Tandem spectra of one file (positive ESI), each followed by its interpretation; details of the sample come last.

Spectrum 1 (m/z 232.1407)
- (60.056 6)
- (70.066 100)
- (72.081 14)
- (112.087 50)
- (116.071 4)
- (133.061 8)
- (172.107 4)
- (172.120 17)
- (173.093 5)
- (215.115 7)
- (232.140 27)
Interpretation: [M+H]+ of C8H17N5O3; a weak lead is Arginylglycine, N=C(N)NCCCC(N)C(=O)NCC(=O)O or something close to it. Likely class: Carboxylic acids and derivatives. RT = 0.2 min.
Fragment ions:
  70.066 C4H8N+
  72.081 C4H10N+
  112.087 C5H10N3+
  116.071 C5H10NO2+
  133.061 C4H9N2O3+ (loss of C4H9N3)
  172.107 C7H14N3O2+ (loss of CH4N2O)
  172.120 C6H14N5O+ (loss of C2H4O2)
  173.093 C7H13N2O3+ (loss of CH5N3)
  215.115 C8H15N4O3+ (loss of NH3)
  232.140 C8H18N5O3+ (precursor)
Ranked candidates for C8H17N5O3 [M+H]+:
  Arginylglycine, N=C(N)NCCCC(N)C(=O)NCC(=O)O 0.60
  none of these 0.40

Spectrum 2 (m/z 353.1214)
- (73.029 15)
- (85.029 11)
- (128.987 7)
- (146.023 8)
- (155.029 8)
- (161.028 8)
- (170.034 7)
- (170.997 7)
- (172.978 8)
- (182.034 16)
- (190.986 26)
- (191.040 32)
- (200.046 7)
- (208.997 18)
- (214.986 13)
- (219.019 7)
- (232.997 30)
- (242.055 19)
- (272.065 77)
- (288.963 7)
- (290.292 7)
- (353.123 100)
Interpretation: The ion is C12H26KO9+. Another ion of the same compound would help confirm this. RT = 0.3 min

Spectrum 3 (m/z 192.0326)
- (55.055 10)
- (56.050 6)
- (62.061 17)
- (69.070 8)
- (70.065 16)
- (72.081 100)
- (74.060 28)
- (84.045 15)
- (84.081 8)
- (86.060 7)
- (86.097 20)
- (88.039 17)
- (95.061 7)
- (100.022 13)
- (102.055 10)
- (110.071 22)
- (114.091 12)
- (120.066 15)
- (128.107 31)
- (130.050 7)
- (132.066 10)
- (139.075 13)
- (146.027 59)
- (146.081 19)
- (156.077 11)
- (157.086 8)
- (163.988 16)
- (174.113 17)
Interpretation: Best ion formula, uncertain: C6H10NO4S+. Likely class: Carboxylic acids and derivatives. RT = 0.3 min.
Fragment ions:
  55.055 C4H7+
  56.050 C3H6N+
  62.061 C2H8NO+
  69.070 C5H9+
  70.065 C4H8N+
  72.081 C4H10N+
  74.060 C3H8NO+
  84.045 C4H6NO+
  84.081 C5H10N+
  86.060 C4H8NO+
  88.039 C3H6NO2+
  100.022 C4H6NS+ (loss of C2H4O4)
  102.055 C4H8NO2+ (loss of C2H2O2S)
  120.066 C4H10NO3+ (loss of C2OS)
  130.050 C5H8NO3+ (loss of CH2OS)
  132.066 C5H10NO3+ (loss of COS)
  146.027 C5H8NO2S+ (loss of CH2O2)
Ranked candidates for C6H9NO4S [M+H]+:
  2-methyl-1,3-thiazolidine-2,4-dicarboxylic acid, CC1(C(=O)O)NC(C(=O)O)CS1 0.13
  none of these 0.87

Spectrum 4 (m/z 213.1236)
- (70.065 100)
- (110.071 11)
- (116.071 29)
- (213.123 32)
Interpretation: Likely Pro-Pro, O=C(O)C1CCCN1C(=O)C1CCCN1 or a close isomer (C10H16N2O3, [M+H]+). Likely class: Carboxylic acids and derivatives. RT = 0.4 min.
Fragment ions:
  70.065 C4H8N+
  116.071 C5H10NO2+ (loss of C5H7NO)
  213.123 C10H17N2O3+ (precursor)
Ranked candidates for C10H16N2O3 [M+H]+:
  Pro-Pro, O=C(O)C1CCCN1C(=O)C1CCCN1 0.71
  none of these 0.29

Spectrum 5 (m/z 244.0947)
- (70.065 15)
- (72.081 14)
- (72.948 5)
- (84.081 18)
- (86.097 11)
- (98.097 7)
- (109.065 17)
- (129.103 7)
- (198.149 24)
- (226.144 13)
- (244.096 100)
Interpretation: Low-mass fragments fit 129.103 C6H13N2O+, 109.065 C7H9O+, 98.097 C6H12N+, 86.097 C5H12N+, 84.081 C5H10N+, 72.081 C4H10N+, 70.065 C4H8N+. Possible markers: 86.097 (leucine or isoleucine immonium), 84.081 (lysine or pipecolate immonium), 70.065 (proline immonium). No confident formula. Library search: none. RT = 0.4 min

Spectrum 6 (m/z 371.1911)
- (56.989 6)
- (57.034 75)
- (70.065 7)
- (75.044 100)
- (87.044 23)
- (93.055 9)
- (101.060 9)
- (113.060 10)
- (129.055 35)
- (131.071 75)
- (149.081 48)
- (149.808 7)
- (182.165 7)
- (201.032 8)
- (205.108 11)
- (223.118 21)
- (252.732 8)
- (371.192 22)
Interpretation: Best ion formula, uncertain: C15H31O10+. Another ion of the same compound would help confirm this. RT = 0.5 min.
Fragment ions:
  57.034 C3H5O+
  75.044 C3H7O2+
  87.044 C4H7O2+
  93.055 C3H9O3+
  101.060 C5H9O2+
  113.060 C6H9O2+
  129.055 C6H9O3+
  131.071 C6H11O3+
  149.081 C6H13O4+
  205.108 C9H17O5+
  223.118 C9H19O6+
  371.192 C15H31O10+ (precursor)

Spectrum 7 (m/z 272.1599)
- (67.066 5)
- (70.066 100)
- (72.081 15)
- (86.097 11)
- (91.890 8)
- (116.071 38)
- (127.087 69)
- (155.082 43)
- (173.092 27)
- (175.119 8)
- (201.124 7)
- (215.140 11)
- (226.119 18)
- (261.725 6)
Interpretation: [M+H]+ of C12H21N3O4; a weak lead is Gly-Pro-Val, CC(C)C(NC(=O)C1CCCN1C(=O)CN)C(=O)O or something close to it. Likely class: Polypeptides. RT = 0.5 min.
Fragment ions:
  70.066 C4H8N+
  72.081 C4H10N+
  86.097 C5H12N+
  116.071 C5H10NO2+
  127.087 C6H11N2O+
  155.082 C7H11N2O2+
  173.092 C7H13N2O3+ (loss of C5H9NO)
  201.124 C9H17N2O3+ (loss of C3H5NO)
  215.140 C10H19N2O3+ (loss of C2H3NO)
  226.119 C10H16N3O3+ (loss of C2H6O)
Ranked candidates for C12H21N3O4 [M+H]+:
  Gly-Pro-Val, CC(C)C(NC(=O)C1CCCN1C(=O)CN)C(=O)O 0.65
  none of these 0.35

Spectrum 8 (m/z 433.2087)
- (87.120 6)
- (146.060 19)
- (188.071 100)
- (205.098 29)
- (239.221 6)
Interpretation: [M+H]+ of C21H28N4O6; a weak lead is Ala-Lys-AMCA, Cc1c(CC(=O)NCCCCC(NC(=O)C(C)N)C(=O)O)c(=O)oc2cc(N)ccc12 or something close to it. RT = 0.8 min.
Fragment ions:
  146.060 C9H8NO+
  188.071 C11H10NO2+
  205.098 C11H13N2O2+
Ranked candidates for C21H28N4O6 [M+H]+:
  Ala-Lys-AMCA, Cc1c(CC(=O)NCCCCC(NC(=O)C(C)N)C(=O)O)c(=O)oc2cc(N)ccc12 0.12
  none of these 0.88

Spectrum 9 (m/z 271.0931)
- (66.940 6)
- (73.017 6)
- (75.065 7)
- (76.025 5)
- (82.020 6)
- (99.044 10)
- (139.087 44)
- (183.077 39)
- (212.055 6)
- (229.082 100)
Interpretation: C11H15N2O6+; most likely C11H14N2O6 as [M+H]+. No structure assigned. Likely class: Carboxylic acids and derivatives. RT = 1.5 min.
Fragment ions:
  99.044 C5H7O2+
  139.087 C7H11N2O+
  183.077 C8H11N2O3+ (loss of C3H4O3)
  212.055 C9H10NO5+ (loss of C2H5NO)
  229.082 C9H13N2O5+ (loss of C2H2O)

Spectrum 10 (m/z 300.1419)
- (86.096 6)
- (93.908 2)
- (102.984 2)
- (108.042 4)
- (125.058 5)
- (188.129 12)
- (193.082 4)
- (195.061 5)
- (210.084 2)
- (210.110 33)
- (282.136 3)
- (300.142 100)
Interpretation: Low-mass fragments fit 86.096 C5H12N+. Possible markers: 86.096 (leucine or isoleucine immonium). Ranked ion formulas (unconfirmed): C12H23NNaO6+ (60% of fragment height). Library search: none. RT = 2.0 min

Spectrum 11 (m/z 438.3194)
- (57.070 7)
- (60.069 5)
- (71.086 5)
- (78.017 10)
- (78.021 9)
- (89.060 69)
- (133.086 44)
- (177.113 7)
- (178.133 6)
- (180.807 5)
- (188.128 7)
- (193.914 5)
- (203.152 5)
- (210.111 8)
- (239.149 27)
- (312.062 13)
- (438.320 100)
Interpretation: C23H45NNaO5+; most likely C23H45NO5 as [M+Na]+. No structure assigned. Likely class: Fatty Acyls. Another ion of the same compound would help confirm this. RT = 6.1 min.
Fragment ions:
  57.070 C4H9+
  71.086 C5H11+
  188.128 C9H18NO3+
  210.111 C9H17NNaO3+
  438.320 C23H45NNaO5+ (precursor)

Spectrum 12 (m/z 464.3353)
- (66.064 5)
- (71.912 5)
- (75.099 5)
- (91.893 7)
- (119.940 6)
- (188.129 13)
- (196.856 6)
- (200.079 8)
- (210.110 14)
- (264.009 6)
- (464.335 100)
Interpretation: Best ion formula, uncertain: C25H47NNaO5+. Another ion of the same compound would help confirm this. RT = 6.3 min

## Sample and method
Sample origin: Homo sapiens
Instrument: Q Exactive
Material: skin swab
Project: Pharm vs Control Skin study
Accession: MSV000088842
